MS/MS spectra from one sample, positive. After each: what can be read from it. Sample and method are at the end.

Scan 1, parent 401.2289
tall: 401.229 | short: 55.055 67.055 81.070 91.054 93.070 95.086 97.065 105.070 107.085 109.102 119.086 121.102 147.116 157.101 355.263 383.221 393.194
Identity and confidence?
Losses from the precursor: H2O to 383.221. Small ions: 157.101 C12H13+, 121.102 C9H13+, 119.086 C9H11+, 109.102 C8H13+, 107.085 C8H11+, 105.070 C8H9+, 97.065 C6H9O+, 95.086 C7H11+, 93.070 C7H9+, 91.054 C7H7+, 81.070 C6H9+, 67.055 C5H7+, 55.055 C4H7+. Observed at 2.7 min.

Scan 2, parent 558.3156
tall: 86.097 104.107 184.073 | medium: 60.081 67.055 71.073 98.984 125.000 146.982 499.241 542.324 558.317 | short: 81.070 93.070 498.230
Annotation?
Tentatively the lipid LPC 20:5;O (C28H48NO8P, [M+H]+). Confidence 0.65. Observed at 2.7 min.
Annotated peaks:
  558.317: precursor
  184.073: C5H15NO4P+
  125.000: C2H6O4P+
  104.107: C5H14NO+
  98.984: H4O4P+
  93.070: C7H9+
  86.097: C5H12N+
  81.070: C6H9+
  67.055: C5H7+
  60.081: C3H10N+

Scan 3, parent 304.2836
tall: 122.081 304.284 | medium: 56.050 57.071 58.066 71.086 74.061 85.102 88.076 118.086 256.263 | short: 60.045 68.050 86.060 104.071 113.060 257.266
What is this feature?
Ion C17H38NO3+, likely [M+H]+ of C17H37NO3; structure open. Likely class: Organonitrogen compounds. Confidence 0.83. Observed at 2.7 min.
Chance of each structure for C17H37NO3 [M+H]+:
  N,N-bis(2-hydroxyethyl)tridecan-1-amine oxide, CCCCCCCCCCCCC[N+]([O-])(CCO)CCO 0.49
  something else 0.51
Annotated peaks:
  304.284: precursor
  256.263: C16H34NO+ loss of CH4O2
  122.081: C4H12NO3+
  118.086: C5H12NO2+
  113.060: C6H9O2+
  104.071: C4H10NO2+
  88.076: C4H10NO+
  86.060: C4H8NO+
  85.102: C6H13+
  74.061: C3H8NO+
  71.086: C5H11+
  68.050: C4H6N+
  60.045: C2H6NO+
  58.066: C3H8N+
  57.071: C4H9+
  56.050: C3H6N+

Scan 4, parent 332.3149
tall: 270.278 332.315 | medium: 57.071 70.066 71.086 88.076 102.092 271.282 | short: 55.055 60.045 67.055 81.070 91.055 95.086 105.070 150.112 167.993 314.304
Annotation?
Ion formula probably C19H42NO3+. Confidence 0.75. Observed at 2.7 min.
Annotated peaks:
  332.315: precursor
  314.304: C19H40NO2+ loss of H2O
  270.278: C17H36NO+ loss of C2H6O2
  150.112: C6H16NO3+
  105.070: C8H9+
  95.086: C7H11+
  91.055: C7H7+
  81.070: C6H9+
  71.086: C5H11+
  67.055: C5H7+
  57.071: C4H9+
  55.055: C4H7+

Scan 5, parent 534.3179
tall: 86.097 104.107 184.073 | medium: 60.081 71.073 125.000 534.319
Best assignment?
Probably PC 18:2, C26H48NO8P, as [M+H]+. Confidence 0.71. Observed at 2.7 min.
Annotated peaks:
  534.319: precursor
  184.073: C5H15NO4P+
  125.000: C2H6O4P+
  104.107: C5H14NO+
  86.097: C5H12N+
  60.081: C3H10N+

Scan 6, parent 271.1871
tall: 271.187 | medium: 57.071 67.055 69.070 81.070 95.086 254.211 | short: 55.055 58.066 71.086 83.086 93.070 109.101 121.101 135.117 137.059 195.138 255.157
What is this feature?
Ion C13H28NaO4+, likely [M+Na]+ of C13H28O4; structure open. Another ion of the same compound would help confirm this. Confidence 0.93. Observed at 2.7 min.
Annotated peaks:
  271.187: precursor
  255.157: C12H24NaO4+ loss of CH4
  135.117: C10H15+
  121.101: C9H13+
  109.101: C8H13+
  95.086: C7H11+
  93.070: C7H9+
  83.086: C6H11+
  81.070: C6H9+
  71.086: C5H11+
  69.070: C5H9+
  67.055: C5H7+
  57.071: C4H9+
  55.055: C4H7+

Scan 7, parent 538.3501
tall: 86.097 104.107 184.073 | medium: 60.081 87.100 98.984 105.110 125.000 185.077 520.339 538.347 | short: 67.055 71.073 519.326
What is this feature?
Probably LPC 18:1;O, C26H52NO8P, as [M+H]+. Confidence 0.88. Observed at 2.8 min.
Annotated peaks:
  538.347: precursor
  520.339: C26H51NO7P+ loss of H2O
  184.073: C5H15NO4P+
  125.000: C2H6O4P+
  104.107: C5H14NO+
  98.984: H4O4P+
  86.097: C5H12N+
  67.055: C5H7+
  60.081: C3H10N+

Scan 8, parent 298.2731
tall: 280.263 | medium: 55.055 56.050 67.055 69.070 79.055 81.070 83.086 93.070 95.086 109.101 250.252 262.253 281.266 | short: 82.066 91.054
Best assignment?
Tentatively the lipid SPB 18:2;O2 (C18H35NO2, [M+H]+). Confidence 0.57. Observed at 2.8 min.
Annotated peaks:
  280.263: C18H34NO+ loss of H2O
  262.253: C18H32N+ loss of 2 H2O
  250.252: C17H32N+ loss of CH4O2
  109.101: C8H13+
  95.086: C7H11+
  93.070: C7H9+
  91.054: C7H7+
  83.086: C6H11+
  82.066: C5H8N+
  81.070: C6H9+
  79.055: C6H7+
  69.070: C5H9+
  67.055: C5H7+
  56.050: C3H6N+
  55.055: C4H7+

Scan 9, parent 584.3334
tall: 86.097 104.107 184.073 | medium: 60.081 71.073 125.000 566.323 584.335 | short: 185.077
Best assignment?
Tentatively the lipid LPC 22:6;O (C30H50NO8P, [M+H]+). Confidence 0.59. Observed at 2.8 min.
Annotated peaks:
  584.335: precursor
  566.323: C30H49NO7P+ loss of H2O
  184.073: C5H15NO4P+
  125.000: C2H6O4P+
  104.107: C5H14NO+
  86.097: C5H12N+
  60.081: C3H10N+

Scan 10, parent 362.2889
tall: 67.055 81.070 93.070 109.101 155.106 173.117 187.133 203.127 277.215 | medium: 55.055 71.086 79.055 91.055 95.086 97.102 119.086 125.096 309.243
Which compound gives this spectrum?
Ion C19H40NO5+, likely [M+NH4]+ of C19H36O5; structure open. Confidence 0.98. Observed at 2.8 min.
Annotated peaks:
  309.243: C19H33O3+ loss of 2 H2O + NH3
  277.215: C18H29O2+ loss of CH11NO3
  187.133: C10H19O3+
  173.117: C9H17O3+
  155.106: C9H15O2+
  125.096: C8H13O+
  119.086: C9H11+
  109.101: C8H13+
  97.102: C7H13+
  95.086: C7H11+
  93.070: C7H9+
  91.055: C7H7+
  81.070: C6H9+
  79.055: C6H7+
  71.086: C5H11+
  67.055: C5H7+
  55.055: C4H7+

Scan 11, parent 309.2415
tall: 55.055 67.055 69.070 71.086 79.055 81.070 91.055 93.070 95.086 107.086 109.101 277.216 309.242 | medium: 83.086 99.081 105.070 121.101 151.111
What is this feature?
Tentatively the lipid FA 18:3;O methyl ester (C19H32O3, [M+H]+). Confidence 0.62. Observed at 2.8 min.
Annotated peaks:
  309.242: precursor
  277.216: C18H29O2+ loss of CH4O
  151.111: C10H15O+
  121.101: C9H13+
  109.101: C8H13+
  107.086: C8H11+
  105.070: C8H9+
  99.081: C6H11O+
  95.086: C7H11+
  93.070: C7H9+
  91.055: C7H7+
  83.086: C6H11+
  81.070: C6H9+
  79.055: C6H7+
  71.086: C5H11+
  69.070: C5H9+
  67.055: C5H7+
  55.055: C4H7+

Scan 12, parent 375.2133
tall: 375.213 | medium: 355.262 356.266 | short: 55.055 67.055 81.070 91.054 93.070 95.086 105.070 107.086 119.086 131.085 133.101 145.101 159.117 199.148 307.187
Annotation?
Ion formula probably C20H32NaO5+. Confidence 0.71. Observed at 2.8 min.
Annotated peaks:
  375.213: precursor
  307.187: C16H28NaO4+ loss of C4H4O
  199.148: C15H19+
  159.117: C12H15+
  145.101: C11H13+
  133.101: C10H13+
  131.085: C10H11+
  119.086: C9H11+
  107.086: C8H11+
  105.070: C8H9+
  95.086: C7H11+
  93.070: C7H9+
  91.054: C7H7+
  81.070: C6H9+
  67.055: C5H7+
  55.055: C4H7+

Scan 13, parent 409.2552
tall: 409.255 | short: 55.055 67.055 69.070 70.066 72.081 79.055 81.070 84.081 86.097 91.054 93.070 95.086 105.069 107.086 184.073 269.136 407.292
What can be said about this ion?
Small ions: 107.086 C8H11+, 105.069 C8H9+, 95.086 C7H11+, 93.070 C7H9+, 91.054 C7H7+, 86.097 C5H12N+, 84.081 C5H10N+, 81.070 C6H9+, 79.055 C6H7+, 72.081 C4H10N+, 70.066 C4H8N+, 69.070 C5H9+, 67.055 C5H7+, 55.055 C4H7+. Observed at 2.8 min.

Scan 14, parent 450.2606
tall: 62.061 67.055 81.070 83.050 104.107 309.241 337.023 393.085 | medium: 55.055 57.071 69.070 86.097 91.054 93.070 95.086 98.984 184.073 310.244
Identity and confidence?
Ion formula probably C21H41NO7P+. Likely class: Glycerophospholipids. Confidence 0.88. Observed at 2.8 min.
Annotated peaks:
  309.241: C19H33O3+
  184.073: C5H15NO4P+
  104.107: C5H14NO+
  98.984: H4O4P+
  95.086: C7H11+
  93.070: C7H9+
  91.054: C7H7+
  86.097: C5H12N+
  83.050: C5H7O+
  81.070: C6H9+
  69.070: C5H9+
  67.055: C5H7+
  62.061: C2H8NO+
  57.071: C4H9+
  55.055: C4H7+

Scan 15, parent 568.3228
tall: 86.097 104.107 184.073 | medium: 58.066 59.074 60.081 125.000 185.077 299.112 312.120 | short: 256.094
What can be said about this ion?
Tentatively the lipid PC 18:1;O2 (C26H50NO10P, [M+H]+). Confidence 0.66. Observed at 2.8 min.
Annotated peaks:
  312.120: C11H23NO7P+
  299.112: C14H19O7+
  256.094: C8H19NO6P+
  184.073: C5H15NO4P+
  125.000: C2H6O4P+
  104.107: C5H14NO+
  86.097: C5H12N+
  60.081: C3H10N+
  58.066: C3H8N+

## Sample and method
Source: Mus musculus
Instrument: Q Exactive Plus
Preparation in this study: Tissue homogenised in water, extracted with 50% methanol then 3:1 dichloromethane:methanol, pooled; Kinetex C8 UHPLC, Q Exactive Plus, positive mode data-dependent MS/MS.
Sample: material: oesophagus; health: acute Chagas disease; strain: C3H/HeJ; treatment: infected, carnitine; method: C8 column, positive mode, Q Exactive Plus; time: 17 days after infection
Study: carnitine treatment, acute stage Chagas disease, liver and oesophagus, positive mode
